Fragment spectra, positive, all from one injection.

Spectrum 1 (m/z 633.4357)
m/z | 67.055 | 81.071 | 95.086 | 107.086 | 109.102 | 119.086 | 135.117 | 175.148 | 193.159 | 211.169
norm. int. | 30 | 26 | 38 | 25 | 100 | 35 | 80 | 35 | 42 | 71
Assigned ions: 135.117 C10H15+, 109.102 C8H13+. Tentative composition C37H61O8+. Energy setting: 27.5.

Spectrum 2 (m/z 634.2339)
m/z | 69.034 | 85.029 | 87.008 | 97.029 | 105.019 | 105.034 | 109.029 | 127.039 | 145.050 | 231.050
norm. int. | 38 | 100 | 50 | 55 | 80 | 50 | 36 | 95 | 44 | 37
Assigned ions: 127.039 C6H7O3+, 105.019 C3H5O4+, 97.029 C5H5O2+, 85.029 C4H5O2+. Tentative composition C27H40NO16+. Energy setting: 27.5.

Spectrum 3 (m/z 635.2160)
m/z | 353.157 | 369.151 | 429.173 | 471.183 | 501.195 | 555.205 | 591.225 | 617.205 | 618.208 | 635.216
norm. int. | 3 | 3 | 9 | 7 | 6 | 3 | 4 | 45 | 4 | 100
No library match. No formula scored well. Losses from the precursor: H2O to 617.205. Energy setting: 27.5.

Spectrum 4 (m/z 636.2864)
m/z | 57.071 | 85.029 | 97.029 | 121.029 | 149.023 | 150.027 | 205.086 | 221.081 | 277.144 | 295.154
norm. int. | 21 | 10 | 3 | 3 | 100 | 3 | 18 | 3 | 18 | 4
Tentative composition C28H46NO15+. Energy setting: 27.5.

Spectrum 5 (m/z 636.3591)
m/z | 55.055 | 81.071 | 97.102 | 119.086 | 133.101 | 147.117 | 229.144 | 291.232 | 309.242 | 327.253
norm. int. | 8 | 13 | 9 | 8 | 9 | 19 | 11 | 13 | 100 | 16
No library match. Formula candidates: C30H54NO13+ 0.81. If right, neutral C30H50O13, [M+NH4]+. If C30H54NO13+: fragments: 327.253 C19H35O4+, 309.242 C19H33O3+, 147.117 C11H15+, 81.071 C6H9+. Energy setting: 27.5.

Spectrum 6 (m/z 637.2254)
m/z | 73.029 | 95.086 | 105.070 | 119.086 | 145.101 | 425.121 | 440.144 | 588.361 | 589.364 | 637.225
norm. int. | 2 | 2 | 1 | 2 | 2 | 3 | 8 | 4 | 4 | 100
Main product ions: 425.121 C21H22NaO8+, 119.086 C9H11+. Tentative composition C32H38NaO12+. Energy setting: 27.5.

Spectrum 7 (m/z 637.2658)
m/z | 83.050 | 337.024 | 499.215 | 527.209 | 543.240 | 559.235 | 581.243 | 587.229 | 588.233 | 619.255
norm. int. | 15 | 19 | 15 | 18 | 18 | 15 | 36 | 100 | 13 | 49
Fragments: 619.255 C36H35N4O6+, 587.229 C35H31N4O5+, 559.235 C34H31N4O4+, 499.215 C32H27N4O2+, 83.050 C5H7O+. C36H37N4O7+; most likely C36H36N4O7 as [M+H]+. No structure assigned. Likely class: Tetrapyrroles and derivatives. Energy setting: 27.5.

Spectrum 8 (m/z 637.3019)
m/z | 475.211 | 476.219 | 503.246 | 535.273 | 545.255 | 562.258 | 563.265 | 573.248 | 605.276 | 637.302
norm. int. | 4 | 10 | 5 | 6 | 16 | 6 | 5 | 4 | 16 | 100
Fragment formulas: 605.276 C36H37N4O5+, 563.265 C34H35N4O4+, 545.255 C34H33N4O3+, 503.246 C32H31N4O2+, 476.219 C27H30N3O5+. C37H41N4O6+; most likely C37H40N4O6 as [M+H]+. No structure assigned. Likely class: Tetrapyrroles and derivatives. Energy setting: 27.5.
Structure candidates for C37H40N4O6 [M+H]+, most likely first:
- C=Cc1c(C)c2cc3nc(c(CC(=O)OC)c4nc(cc5[nH]c(cc1[nH]2)c(C)c5CC)C(C)=C4C(=O)OC)C(=CCC(=O)OC)C3C: 0.31
- C=Cc1c(C)c2cc3[nH]c(cc4nc(c(CC(=O)OC)c5nc(cc1[nH]2)C(C)=C5C(=O)OC)C(CCC(=O)OC)C4C)c(C)c3C=C: 0.19
- C=Cc1c2[nH]c(c1C)C=C1NC(=C3c4[nH]c(c(C)c4C(=O)C3C(=O)OC)C=c3[nH]c(c(C=O)c3CC)=C2)C(CCC(=O)OCC)C1C: 0.11
- C=Cc1c(C)c2cc3nc(c(CCC(=O)OC)c4nc(cc5[nH]c(cc1[nH]2)c(C)c5CC)C(C)=C4C(=O)OC)C(CCC(=O)O)=C3C: 0.08
- something else: 0.31

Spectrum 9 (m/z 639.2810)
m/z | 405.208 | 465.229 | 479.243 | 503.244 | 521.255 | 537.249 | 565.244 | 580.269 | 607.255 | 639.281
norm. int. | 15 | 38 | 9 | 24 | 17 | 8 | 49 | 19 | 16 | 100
Main product ions: 607.255 C35H35N4O6+, 565.244 C33H33N4O5+, 537.249 C32H33N4O4+, 479.243 C29H35O6+. Tentative composition C36H39N4O7+. Energy setting: 27.5.

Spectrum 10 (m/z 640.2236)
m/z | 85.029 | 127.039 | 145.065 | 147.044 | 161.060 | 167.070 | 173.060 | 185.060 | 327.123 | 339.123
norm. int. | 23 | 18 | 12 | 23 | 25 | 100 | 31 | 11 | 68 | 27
Fragment formulas: 339.123 C20H19O5+, 327.123 C19H19O5+, 173.060 C11H9O2+, 167.070 C9H11O3+, 161.060 C10H9O2+, 85.029 C4H5O2+. Tentative composition C29H38NO15+. Energy setting: 27.5.

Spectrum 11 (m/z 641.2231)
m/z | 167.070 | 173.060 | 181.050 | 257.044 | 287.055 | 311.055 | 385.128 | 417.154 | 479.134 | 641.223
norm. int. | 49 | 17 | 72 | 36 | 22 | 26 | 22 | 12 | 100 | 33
Main product ions: 479.134 C26H23O9+, 181.050 C9H9O4+. Tentative composition C33H37O13+. Energy setting: 27.5.

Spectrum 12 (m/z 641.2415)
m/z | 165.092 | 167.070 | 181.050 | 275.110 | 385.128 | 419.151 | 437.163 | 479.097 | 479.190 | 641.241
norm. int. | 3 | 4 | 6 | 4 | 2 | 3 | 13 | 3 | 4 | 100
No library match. No formula scored well. Losses from the precursor: C6H10O5 to 479.190. Small ions: 165.092 C10H13O2+. Energy setting: 27.5.

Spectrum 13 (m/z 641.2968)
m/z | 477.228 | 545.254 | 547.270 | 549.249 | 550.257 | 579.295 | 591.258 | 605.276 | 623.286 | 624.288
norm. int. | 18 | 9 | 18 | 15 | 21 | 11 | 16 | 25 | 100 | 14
Main product ions: 623.286 C36H39N4O6+, 605.276 C36H37N4O5+, 550.257 C30H36N3O7+, 549.249 C33H33N4O4+. C36H41N4O7+; most likely C36H40N4O7 as [M+H]+. No structure assigned. Likely class: Tetrapyrroles and derivatives. Energy setting: 27.5.

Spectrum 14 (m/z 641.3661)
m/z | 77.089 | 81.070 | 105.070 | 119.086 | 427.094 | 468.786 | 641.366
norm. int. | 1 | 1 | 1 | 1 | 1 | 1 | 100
Fragments: 119.086 C9H11+, 81.070 C6H9+. Tentative composition C35H54NaO9+. Energy setting: 27.5.

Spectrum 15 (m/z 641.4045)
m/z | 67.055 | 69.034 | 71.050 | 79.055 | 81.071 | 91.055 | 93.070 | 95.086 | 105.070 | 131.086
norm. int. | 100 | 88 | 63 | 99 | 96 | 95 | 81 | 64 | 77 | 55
Main product ions: 93.070 C7H9+, 91.055 C7H7+, 81.071 C6H9+, 79.055 C6H7+, 69.034 C4H5O+, 67.055 C5H7+. Tentative composition C36H58NaO8+. Energy setting: 27.5.

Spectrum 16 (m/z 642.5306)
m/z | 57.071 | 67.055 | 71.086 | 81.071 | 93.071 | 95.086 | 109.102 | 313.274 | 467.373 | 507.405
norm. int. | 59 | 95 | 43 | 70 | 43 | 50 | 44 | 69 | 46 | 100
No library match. No formula scored well. Small ions: 109.102 C8H13+, 95.086 C7H11+, 93.071 C7H9+. Energy setting: 27.5.

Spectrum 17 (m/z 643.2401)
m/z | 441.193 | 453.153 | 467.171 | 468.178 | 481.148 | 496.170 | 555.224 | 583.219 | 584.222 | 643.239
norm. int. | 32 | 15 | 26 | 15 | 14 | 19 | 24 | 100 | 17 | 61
Assigned ions: 583.219 C32H31N4O7+, 555.224 C31H31N4O6+. Tentative composition C34H35N4O9+. Energy setting: 27.5.

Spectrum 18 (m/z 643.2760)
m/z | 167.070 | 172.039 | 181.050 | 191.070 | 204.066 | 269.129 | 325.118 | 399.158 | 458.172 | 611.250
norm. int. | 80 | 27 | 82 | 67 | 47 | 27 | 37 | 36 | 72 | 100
Peaks explained: 611.250 C34H35N4O7+, 181.050 C9H9O4+, 167.070 C9H11O3+. Tentatively Ep-PxB-6, C=CC1=C(C)C(=Cc2[nH]c(C3c4[nH]c(Cc5[nH]c(C=O)c(C)c5CCO)c(C)c4C(=O)C3C(=O)OC)c(CCC(=O)O)c2C)NC1=O (C35H38N4O8, [M+H]+). Likely class: Tetrapyrroles and derivatives. Energy setting: 27.5.
Structure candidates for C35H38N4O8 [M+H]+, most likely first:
- Ep-PxB-6, C=CC1=C(C)C(=Cc2[nH]c(C3c4[nH]c(Cc5[nH]c(C=O)c(C)c5CCO)c(C)c4C(=O)C3C(=O)OC)c(CCC(=O)O)c2C)NC1=O: 0.57
- something else: 0.43

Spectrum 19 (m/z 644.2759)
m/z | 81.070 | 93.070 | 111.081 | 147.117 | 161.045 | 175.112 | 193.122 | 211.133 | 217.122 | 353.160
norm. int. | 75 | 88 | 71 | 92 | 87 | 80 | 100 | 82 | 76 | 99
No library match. Formula candidates: C26H46NO17+ 0.89. If C26H46NO17+: fragment formulas: 353.160 C18H25O7+, 193.122 C12H17O2+, 147.117 C11H15+, 93.070 C7H9+. Energy setting: 27.5.

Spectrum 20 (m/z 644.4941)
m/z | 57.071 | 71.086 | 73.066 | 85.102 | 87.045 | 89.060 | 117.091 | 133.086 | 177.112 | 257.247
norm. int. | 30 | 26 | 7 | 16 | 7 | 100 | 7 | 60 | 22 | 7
Peaks explained: 177.112 C8H17O4+, 133.086 C6H13O3+, 89.060 C4H9O2+, 85.102 C6H13+, 71.086 C5H11+, 57.071 C4H9+. Tentatively CCCCCCCCCCCCOCCOCCOCCOCCOCCOCCOCCOCCOCCOCCO or a related isomer (C32H66O11, [M+NH4]+). Likely class: Organooxygen compounds. Energy setting: 27.5.
Structure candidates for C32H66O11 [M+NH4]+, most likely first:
- CCCCCCCCCCCCOCCOCCOCCOCCOCCOCCOCCOCCOCCOCCO: 0.54
- something else: 0.46

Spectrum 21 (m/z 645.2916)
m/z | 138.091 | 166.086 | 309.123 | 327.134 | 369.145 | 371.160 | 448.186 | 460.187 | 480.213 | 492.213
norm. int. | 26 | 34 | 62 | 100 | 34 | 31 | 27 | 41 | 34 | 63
Fragment formulas: 492.213 C27H30N3O6+, 460.187 C26H26N3O5+, 327.134 C18H19N2O4+, 309.123 C18H17N2O3+. Tentatively C=CC1=C(C)C(CC2=NC(=C3c4[nH]c(Cc5[nH]c(C=O)c(C)c5CCO)c(C)c4C(=O)C3C(=O)OC)C(CCC(=O)O)C2C)NC1=O or a related isomer (C35H40N4O8, [M+H]+). Likely class: Tetrapyrroles and derivatives. Energy setting: 27.5.
Structure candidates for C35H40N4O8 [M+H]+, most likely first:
- C=CC1=C(C)C(CC2=NC(=C3c4[nH]c(Cc5[nH]c(C=O)c(C)c5CCO)c(C)c4C(=O)C3C(=O)OC)C(CCC(=O)O)C2C)NC1=O: 0.17
- something else: 0.83

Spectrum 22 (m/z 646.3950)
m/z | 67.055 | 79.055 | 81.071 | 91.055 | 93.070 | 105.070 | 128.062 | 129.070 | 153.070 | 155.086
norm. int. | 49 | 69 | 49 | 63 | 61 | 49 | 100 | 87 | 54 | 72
Tentative composition C36H56NO9+. Energy setting: 27.5.

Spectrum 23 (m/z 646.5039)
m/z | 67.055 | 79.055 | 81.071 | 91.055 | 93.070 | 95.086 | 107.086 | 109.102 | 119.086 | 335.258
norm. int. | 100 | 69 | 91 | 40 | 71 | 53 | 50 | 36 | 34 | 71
Main product ions: 107.086 C8H11+, 95.086 C7H11+, 93.070 C7H9+, 81.071 C6H9+, 79.055 C6H7+, 67.055 C5H7+. Tentative composition C39H68NO6+. Energy setting: 27.5.

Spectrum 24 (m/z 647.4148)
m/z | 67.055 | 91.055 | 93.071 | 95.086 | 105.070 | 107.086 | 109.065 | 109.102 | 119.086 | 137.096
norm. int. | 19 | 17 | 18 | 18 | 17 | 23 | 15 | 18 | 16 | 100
Peaks explained: 137.096 C9H13O+, 107.086 C8H11+, 67.055 C5H7+. Tentative composition C37H59O9+. Energy setting: 27.5.

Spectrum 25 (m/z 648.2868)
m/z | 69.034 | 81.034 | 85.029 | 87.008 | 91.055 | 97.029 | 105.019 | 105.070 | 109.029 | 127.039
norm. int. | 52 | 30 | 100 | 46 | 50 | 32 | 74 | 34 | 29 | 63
Tentative composition C29H46NO15+. Energy setting: 27.5.

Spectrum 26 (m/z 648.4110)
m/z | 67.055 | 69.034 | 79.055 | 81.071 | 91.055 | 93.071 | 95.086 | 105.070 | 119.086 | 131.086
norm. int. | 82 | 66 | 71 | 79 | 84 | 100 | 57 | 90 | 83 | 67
Fragment formulas: 119.086 C9H11+, 105.070 C8H9+, 93.071 C7H9+, 91.055 C7H7+. Tentative composition C36H58NO9+. Energy setting: 27.5.

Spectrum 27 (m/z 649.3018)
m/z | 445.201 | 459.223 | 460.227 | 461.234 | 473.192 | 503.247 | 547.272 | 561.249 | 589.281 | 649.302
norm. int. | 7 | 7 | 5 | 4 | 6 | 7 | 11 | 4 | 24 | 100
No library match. No formula scored well. Losses from the precursor: C2H4O2 to 589.281. Energy setting: 27.5.

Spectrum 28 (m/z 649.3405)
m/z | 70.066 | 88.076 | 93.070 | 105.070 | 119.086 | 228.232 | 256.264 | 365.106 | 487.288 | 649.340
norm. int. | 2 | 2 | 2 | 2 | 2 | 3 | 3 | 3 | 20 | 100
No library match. No formula scored well. Losses from the precursor: C6H10O5 to 487.288. Small ions: 119.086 C9H11+, 105.070 C8H9+, 93.070 C7H9+, 88.076 C4H10NO+. Energy setting: 27.5.

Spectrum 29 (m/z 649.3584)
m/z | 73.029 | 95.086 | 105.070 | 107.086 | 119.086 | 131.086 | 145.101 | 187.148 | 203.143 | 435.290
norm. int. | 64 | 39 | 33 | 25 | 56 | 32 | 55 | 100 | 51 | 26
C35H53O11+; most likely C35H52O11 as [M+H]+. No structure assigned. Energy setting: 27.5.

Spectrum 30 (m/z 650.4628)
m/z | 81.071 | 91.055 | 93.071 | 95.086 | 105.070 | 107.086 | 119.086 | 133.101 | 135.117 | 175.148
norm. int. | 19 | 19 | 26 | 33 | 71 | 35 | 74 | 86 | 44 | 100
Main product ions: 175.148 C13H19+, 133.101 C10H13+. C37H64NO8+; most likely C37H60O8 as [M+NH4]+. No structure assigned. Energy setting: 27.5.

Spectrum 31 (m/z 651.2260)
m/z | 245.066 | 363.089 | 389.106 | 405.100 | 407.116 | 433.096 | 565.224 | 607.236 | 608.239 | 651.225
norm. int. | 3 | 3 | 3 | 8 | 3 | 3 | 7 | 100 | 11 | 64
Tentative composition C29H40NaO15+. Energy setting: 27.5.

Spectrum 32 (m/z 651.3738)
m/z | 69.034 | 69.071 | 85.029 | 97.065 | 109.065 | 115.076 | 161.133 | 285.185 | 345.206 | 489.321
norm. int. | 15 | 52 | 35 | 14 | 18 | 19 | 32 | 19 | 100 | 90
Tentative composition C35H55O11+. Energy setting: 27.5.

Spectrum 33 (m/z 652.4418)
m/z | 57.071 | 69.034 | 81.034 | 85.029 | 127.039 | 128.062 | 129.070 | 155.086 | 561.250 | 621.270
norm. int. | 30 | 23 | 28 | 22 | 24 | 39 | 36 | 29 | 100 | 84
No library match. No formula scored well. Small ions: 155.086 C12H11+, 129.070 C10H9+, 127.039 C6H7O3+, 85.029 C4H5O2+, 81.034 C5H5O+. Energy setting: 27.5.

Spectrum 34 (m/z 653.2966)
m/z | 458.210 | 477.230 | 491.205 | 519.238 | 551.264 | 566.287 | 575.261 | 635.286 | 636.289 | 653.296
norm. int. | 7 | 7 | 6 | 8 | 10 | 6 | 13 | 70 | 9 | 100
Main product ions: 635.286 C37H39N4O6+, 519.238 C31H35O7+. C37H41N4O7+; most likely C37H40N4O7 as [M+H]+. No structure assigned. Likely class: Tetrapyrroles and derivatives. Energy setting: 27.5.
Structure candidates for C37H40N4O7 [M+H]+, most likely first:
- C=Cc1c2[nH]c(c1C)C=C1N=C(C(=C(O)C(=O)OC)C3=NC(=CC4=NC(=C2)C(C)=C4CC)C(C)=C3C(=O)OC)C(CCC(=O)OC)C1C: 0.06
- C=Cc1c(C)c2cc3nc(c4c5nc(cc6[nH]c(cc1[nH]2)c(C)c6CC)C(C)=C5C(=O)OC4(OC)C(=O)OC)C(CCC(=O)OC)C3C: 0.04
- something else: 0.90

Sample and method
Species named by the depositors: Platycodon grandiflorus
Mass spectrometer: Q Exactive
Project: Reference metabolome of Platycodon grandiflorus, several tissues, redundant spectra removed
